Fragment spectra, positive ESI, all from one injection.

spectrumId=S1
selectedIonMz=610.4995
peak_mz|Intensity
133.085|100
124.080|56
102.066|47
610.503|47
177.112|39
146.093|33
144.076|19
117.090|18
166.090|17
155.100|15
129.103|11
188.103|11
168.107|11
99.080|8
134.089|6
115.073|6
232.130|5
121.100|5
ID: Likely formula C36H64O6 ([M+NH4]+, ion C36H68NO6+). A better scan would help confirm this. Estimated probability 0.92. Elutes at 537 s.
Annotated peaks: 610.503 C36H68NO6+ (precursor) | 232.130 C14H18NO2+ | 121.100 C9H13+ | 117.090 C6H13O2+ | 115.073 C6H11O2+ | 99.080 C6H11O+

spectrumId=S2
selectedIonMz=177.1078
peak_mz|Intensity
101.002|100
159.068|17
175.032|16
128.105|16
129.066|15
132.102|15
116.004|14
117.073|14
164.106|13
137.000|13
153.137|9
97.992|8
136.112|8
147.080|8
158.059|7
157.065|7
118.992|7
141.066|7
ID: Unknown. Elutes at 560 s.

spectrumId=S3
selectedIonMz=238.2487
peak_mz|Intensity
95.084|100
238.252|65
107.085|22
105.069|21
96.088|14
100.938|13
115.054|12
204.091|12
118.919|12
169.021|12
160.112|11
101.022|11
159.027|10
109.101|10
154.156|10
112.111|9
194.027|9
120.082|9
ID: Best ion formula, uncertain: C16H32N+. A better scan would help confirm this. Estimated probability 0.80. Elutes at 541 s.
Annotated peaks: 238.252 C16H32N+ (precursor) | 154.156 C10H20N+ loss of C6H12 | 112.111 C7H14N+ loss of C9H18 | 109.101 C8H13+ loss of C8H19N | 107.085 C8H11+ loss of C8H21N | 95.084 C7H11+ loss of C9H21N

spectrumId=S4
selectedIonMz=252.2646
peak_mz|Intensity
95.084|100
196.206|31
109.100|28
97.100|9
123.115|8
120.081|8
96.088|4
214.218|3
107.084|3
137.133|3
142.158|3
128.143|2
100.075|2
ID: Small ions: 97.100 C7H13+. Tentative formulas, best first: C17H34N+ (score 0.41, explains 79%). Elutes at 565 s.

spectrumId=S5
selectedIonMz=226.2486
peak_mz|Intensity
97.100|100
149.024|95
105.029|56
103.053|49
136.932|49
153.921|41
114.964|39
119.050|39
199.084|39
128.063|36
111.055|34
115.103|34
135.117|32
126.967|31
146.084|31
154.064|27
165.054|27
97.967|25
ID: No confident match or formula. Elutes at 546 s.

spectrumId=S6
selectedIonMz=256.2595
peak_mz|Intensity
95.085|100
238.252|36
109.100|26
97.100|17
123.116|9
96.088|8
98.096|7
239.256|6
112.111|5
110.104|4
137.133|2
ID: Best ion formula, uncertain: C16H34NO+. This ion alone may not settle the call. Estimated probability 0.64. Elutes at 540 s.
Annotated peaks: 238.252 C16H32N+ loss of H2O | 123.116 C9H15+ loss of C7H19NO | 112.111 C7H14N+ loss of C9H20O | 109.100 C8H13+ loss of C8H21NO | 98.096 C6H12N+ loss of C10H22O | 97.100 C7H13+ loss of C9H21NO | 95.085 C7H11+ loss of C9H23NO

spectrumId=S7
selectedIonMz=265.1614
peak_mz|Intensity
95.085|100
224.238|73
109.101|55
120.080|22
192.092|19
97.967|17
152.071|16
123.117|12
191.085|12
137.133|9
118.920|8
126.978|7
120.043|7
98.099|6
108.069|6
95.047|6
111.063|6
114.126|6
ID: Small ions: 137.133 C10H17+, 123.117 C9H15+, 114.126 C7H16N+. Elutes at 533 s.

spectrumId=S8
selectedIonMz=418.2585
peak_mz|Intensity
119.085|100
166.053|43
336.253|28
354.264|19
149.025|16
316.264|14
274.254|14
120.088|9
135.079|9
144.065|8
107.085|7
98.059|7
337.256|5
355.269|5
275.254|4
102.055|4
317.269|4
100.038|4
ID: Tentative formulas, best first: C21H40NO5S+ (score 0.77, explains 95%). If right, neutral C21H39NO5S, [M+H]+. Assuming C21H40NO5S+: fragment formulas: 354.264 C20H36NO4+, 275.254 C16H35O3+, 166.053 C5H12NO3S+, 149.025 C5H9O3S+, 144.065 C6H10NO3+, 135.079 C9H11O+, 119.085 C9H11+, 107.085 C8H11+, 98.059 C5H8NO+. Elutes at 571 s.

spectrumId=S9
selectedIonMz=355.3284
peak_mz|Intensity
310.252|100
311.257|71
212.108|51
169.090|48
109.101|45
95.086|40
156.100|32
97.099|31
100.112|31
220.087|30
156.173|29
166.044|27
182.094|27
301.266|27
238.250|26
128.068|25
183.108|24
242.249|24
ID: Small ions: 156.173 C10H22N+, 100.112 C6H14N+, 95.086 C7H11+. Elutes at 566 s.

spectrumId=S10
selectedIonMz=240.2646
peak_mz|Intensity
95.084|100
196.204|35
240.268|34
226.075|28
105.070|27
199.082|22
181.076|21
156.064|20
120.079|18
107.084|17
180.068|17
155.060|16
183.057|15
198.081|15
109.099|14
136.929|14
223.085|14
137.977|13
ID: Tentative formulas, best first: C16H34N+ (score 0.13, explains 33%). Elutes at 564 s.

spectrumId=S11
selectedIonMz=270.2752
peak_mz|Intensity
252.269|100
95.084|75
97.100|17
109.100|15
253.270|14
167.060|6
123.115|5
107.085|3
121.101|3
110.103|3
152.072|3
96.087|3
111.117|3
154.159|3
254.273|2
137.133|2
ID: Best ion formula, uncertain: C17H36NO+. A better scan would help confirm this. Estimated probability 0.70. Elutes at 567 s.
Annotated peaks: 252.269 C17H34N+ loss of H2O | 123.115 C9H15+ loss of C8H21NO | 109.100 C8H13+ loss of C9H23NO | 97.100 C7H13+ loss of C10H23NO | 95.084 C7H11+ loss of C10H25NO

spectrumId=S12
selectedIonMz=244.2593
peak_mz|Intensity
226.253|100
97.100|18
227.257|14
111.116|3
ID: Best ion formula, uncertain: C15H34NO+. A better scan would help confirm this. Estimated probability 0.51. Elutes at 546 s.
Annotated peaks: 226.253 C15H32N+ loss of H2O | 97.100 C7H13+ loss of C8H21NO

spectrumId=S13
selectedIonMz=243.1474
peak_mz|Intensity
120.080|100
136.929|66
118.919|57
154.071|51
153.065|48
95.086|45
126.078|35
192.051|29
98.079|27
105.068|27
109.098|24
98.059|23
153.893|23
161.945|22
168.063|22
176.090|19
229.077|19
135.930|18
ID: Small ions: 95.086 C7H11+. Elutes at 534 s.

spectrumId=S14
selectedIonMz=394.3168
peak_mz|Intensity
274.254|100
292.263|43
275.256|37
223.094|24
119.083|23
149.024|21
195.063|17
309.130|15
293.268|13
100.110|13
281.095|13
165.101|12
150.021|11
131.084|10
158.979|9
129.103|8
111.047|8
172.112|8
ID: Small ions: 100.110 C6H14N+. Elutes at 539 s.

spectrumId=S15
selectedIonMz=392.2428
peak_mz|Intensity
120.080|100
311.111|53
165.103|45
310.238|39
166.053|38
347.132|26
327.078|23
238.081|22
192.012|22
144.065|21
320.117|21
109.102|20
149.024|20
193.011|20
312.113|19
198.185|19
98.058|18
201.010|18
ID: Composition C19H38NO5S+; not identified further. A better scan would help confirm this. Elutes at 549 s.

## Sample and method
Organism: Photorhabdus or Xenorhabdus
Mass spectrometer: impact
Preparation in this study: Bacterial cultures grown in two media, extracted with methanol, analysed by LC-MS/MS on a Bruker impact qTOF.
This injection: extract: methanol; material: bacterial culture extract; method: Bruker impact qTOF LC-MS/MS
Data set: PhotoXeno Thai screen
